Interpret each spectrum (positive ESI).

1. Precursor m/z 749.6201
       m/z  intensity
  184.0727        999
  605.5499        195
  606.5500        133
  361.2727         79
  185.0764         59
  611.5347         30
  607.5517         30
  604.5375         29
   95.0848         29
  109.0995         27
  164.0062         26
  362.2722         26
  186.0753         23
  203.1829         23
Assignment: Probably PC O-34:0, C42H86NO7P, as [M+H]+. The selected precursor is its M+1 isotope peak. (p = 0.72). It comes off at 9.3 min.

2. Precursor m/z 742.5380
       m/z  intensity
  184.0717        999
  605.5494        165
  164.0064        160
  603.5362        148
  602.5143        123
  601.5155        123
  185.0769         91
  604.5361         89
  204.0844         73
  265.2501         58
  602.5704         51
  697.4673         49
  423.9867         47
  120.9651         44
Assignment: Peaks explained: 605.5494 C39H73O4+, 603.5362 C39H71O4+, 602.5143 C38H68NO4+, 601.5155 C39H69O4+. Tentative composition C41H77NO8P+. (p = 0.57). It comes off at 7.6 min.

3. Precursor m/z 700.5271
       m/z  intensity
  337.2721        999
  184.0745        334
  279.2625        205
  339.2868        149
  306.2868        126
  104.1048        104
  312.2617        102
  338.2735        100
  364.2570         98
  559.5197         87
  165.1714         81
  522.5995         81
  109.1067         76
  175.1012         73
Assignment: Fragment formulas: 559.5197 C34H72O3P+, 339.2868 C21H39O3+, 337.2721 C21H37O3+. Tentative composition C39H75NO7P+. (p = 0.59). It comes off at 9.3 min.

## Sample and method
Mass spectrometer: maXis
Study design: Sputum from cystic fibrosis patients was cultured at different pH values (5 to 8.5) to see how pH changes the sputum metabolome. Each patient sample is compared across the pH series, with uncultured sputum and a control series (Con) also included.
Run type: blank
Project: WinCF pH Experiment Dec 2015
Repository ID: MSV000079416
